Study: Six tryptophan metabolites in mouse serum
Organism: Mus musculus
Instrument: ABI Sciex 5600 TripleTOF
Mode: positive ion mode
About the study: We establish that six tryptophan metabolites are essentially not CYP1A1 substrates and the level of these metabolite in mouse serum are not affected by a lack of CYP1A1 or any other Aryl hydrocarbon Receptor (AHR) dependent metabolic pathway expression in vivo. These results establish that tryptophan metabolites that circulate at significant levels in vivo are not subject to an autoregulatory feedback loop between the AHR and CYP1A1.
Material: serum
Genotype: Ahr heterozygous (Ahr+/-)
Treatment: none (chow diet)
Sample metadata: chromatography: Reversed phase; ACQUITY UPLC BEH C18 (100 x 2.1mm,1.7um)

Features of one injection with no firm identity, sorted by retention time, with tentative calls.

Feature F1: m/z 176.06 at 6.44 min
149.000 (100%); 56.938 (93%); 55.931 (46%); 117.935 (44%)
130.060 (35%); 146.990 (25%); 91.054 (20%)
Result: Reads as inorganic or metal-containing ion. A better scan would help confirm this.

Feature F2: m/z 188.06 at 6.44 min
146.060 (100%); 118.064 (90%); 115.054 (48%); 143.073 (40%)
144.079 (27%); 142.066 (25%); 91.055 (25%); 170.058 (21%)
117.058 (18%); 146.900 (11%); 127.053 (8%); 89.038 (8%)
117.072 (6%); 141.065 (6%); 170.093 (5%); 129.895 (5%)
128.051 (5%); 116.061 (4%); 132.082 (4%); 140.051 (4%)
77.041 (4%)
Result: Reads as inorganic or metal-containing ion. A better scan would help confirm this.

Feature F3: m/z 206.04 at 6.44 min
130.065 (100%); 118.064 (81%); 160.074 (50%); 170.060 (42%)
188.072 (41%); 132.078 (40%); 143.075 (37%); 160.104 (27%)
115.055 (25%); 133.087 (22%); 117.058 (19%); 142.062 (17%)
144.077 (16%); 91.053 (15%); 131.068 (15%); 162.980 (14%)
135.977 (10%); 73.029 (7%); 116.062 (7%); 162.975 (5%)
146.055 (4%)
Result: Small ions: 130.065 C9H8N+. Often a marker: 130.065 (indole methylene); isomers are possible.

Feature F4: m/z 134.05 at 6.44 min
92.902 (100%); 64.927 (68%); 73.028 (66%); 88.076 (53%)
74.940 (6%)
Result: Reads as inorganic or metal-containing ion. A better scan would help confirm this.

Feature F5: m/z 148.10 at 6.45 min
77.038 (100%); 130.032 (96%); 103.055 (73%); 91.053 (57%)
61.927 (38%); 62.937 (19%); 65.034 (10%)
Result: Reads as inorganic or metal-containing ion. A better scan would help confirm this.

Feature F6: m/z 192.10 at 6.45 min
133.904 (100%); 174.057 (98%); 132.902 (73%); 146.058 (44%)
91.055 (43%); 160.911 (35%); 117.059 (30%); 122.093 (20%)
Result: Reads as inorganic or metal-containing ion. A better scan would help confirm this.

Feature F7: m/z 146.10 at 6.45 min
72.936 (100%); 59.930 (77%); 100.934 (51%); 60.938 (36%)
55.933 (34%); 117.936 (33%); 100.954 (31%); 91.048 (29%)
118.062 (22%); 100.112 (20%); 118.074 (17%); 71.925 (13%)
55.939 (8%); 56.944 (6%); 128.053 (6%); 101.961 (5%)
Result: Reads as inorganic or metal-containing ion.

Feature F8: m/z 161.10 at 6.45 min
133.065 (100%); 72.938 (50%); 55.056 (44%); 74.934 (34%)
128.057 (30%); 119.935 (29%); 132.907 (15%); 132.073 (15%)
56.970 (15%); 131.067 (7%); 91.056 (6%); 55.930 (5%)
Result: Reads as inorganic or metal-containing ion. A better scan would help confirm this.

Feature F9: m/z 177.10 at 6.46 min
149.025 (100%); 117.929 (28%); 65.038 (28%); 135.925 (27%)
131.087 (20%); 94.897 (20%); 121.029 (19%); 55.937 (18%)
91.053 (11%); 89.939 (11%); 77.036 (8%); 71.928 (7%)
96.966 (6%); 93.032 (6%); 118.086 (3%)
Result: Reads as inorganic or metal-containing ion. A better scan would help confirm this.

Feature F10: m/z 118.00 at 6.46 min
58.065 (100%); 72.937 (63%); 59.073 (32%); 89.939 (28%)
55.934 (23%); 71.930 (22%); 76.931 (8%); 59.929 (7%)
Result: Reads as inorganic or metal-containing ion.

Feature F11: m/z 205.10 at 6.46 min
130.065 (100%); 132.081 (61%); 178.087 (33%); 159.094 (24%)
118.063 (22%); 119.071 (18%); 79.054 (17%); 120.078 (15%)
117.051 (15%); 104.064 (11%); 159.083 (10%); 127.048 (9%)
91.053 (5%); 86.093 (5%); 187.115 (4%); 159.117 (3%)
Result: Small ions: 79.054 C6H7+. The spectrum may be mixed.

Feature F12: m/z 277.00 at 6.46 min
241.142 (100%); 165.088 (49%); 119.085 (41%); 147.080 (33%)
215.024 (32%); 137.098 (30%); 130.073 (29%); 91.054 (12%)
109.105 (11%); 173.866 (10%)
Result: Reads as inorganic or metal-containing ion. A better scan would help confirm this.

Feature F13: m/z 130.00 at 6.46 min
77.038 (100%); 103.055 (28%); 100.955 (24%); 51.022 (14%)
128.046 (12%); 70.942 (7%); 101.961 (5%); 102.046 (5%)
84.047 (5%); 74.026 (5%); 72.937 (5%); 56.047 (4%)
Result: Reads as inorganic or metal-containing ion. A better scan would help confirm this.

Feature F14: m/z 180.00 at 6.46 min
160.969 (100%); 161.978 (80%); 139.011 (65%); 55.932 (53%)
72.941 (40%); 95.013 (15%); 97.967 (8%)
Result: Reads as inorganic or metal-containing ion.

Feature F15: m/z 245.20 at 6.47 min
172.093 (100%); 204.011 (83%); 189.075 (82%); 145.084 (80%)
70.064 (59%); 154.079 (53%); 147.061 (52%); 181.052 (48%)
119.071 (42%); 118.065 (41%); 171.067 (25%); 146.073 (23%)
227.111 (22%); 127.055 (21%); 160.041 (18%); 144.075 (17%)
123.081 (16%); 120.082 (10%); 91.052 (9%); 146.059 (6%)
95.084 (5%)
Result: Reads as inorganic or metal-containing ion. A better scan would help confirm this.

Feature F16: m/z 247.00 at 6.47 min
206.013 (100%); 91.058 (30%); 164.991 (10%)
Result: Reads as inorganic or metal-containing ion. A better scan would help confirm this.

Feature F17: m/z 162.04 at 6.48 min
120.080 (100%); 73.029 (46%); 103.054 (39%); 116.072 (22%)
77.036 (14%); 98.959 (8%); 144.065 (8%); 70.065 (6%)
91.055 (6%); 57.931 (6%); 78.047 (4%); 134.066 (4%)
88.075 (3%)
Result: Small ions: 73.029 C3H5O2+.

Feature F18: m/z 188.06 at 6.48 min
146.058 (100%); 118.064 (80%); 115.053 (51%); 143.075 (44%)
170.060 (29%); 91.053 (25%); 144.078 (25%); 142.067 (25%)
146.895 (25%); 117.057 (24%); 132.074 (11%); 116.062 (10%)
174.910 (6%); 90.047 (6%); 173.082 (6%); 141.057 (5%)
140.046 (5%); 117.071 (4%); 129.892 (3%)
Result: Reads as inorganic or metal-containing ion. A better scan would help confirm this.

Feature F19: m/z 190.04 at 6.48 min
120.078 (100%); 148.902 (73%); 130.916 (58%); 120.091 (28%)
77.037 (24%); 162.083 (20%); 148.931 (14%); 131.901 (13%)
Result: Reads as inorganic or metal-containing ion. A better scan would help confirm this.

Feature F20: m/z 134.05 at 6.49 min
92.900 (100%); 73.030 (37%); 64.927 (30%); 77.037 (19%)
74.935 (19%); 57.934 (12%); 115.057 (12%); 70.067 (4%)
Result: Reads as inorganic or metal-containing ion. A better scan would help confirm this.

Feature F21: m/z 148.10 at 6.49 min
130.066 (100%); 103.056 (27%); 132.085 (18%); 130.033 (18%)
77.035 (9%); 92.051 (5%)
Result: Reads as inorganic or metal-containing ion. A better scan would help confirm this.

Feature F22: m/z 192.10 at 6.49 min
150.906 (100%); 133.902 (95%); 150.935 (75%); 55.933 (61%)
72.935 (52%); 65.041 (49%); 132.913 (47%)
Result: Reads as inorganic or metal-containing ion. A better scan would help confirm this.
